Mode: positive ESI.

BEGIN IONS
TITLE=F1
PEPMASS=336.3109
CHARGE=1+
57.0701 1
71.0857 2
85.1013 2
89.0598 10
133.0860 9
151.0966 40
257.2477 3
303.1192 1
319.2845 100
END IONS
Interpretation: Tentatively Triethylene Glycol Monododecyl Ether, CCCCCCCCCCCCOCCOCCOCCO or a related isomer (C18H38O4, [M+NH4]+). Likely class: Organooxygen compounds. (p = 0.66). Observed at 55 s.
Structure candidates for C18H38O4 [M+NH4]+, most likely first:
  Triethylene Glycol Monododecyl Ether, CCCCCCCCCCCCOCCOCCOCCO 66%
  2-[2-[2-(10-methylundecoxy)ethoxy]ethoxy]ethanol, CC(C)CCCCCCCCCOCCOCCOCCO 7%
  2-[2-[2-(3-methylundecoxy)ethoxy]ethoxy]ethanol, CCCCCCCCC(C)CCOCCOCCOCCO 4%
  2-[2-[2-(9-methylundecoxy)ethoxy]ethoxy]ethanol, CCC(C)CCCCCCCCOCCOCCOCCO 4%
  none of these 19%
Assigned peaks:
  319.2845: C18H39O4+ loss of NH3
  151.0966: C6H15O4+

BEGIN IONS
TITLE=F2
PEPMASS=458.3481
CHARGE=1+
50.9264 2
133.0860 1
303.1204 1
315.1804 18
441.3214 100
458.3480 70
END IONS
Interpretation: C25H48NO6+; most likely C25H44O6 as [M+NH4]+. No structure assigned. A better scan would help confirm this. (p = 0.87). Observed at 54 s.
Structure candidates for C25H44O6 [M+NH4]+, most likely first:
  CCCCCCC(C)(C)c1ccc(OCCOCCOCCOCCOCCO)cc1 23%
  CCCCCCCCCc1ccc(OCCOCCOCCOCCOCCO)cc1 11%
  none of these 66%
Assigned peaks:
  458.3480: precursor
  441.3214: C25H45O6+ loss of NH3
  315.1804: C16H27O6+

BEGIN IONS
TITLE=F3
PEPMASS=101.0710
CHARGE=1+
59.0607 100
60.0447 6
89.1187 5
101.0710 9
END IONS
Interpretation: C4H9N2O+; most likely C4H8N2O as [M+H]+. No structure assigned. (p = 0.77). Observed at 45 s.
Assigned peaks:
  101.0710: precursor
  60.0447: C2H6NO+ loss of C2H3N
  59.0607: C2H7N2+ loss of C2H2O

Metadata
Organism: Komagataella phaffii
Mass spectrometer: Q Exactive HF
Method: ZIC-pHILIC positive DDA, NCE 10
Title: Komagataella phaffii metabolites Zic-pHILIC
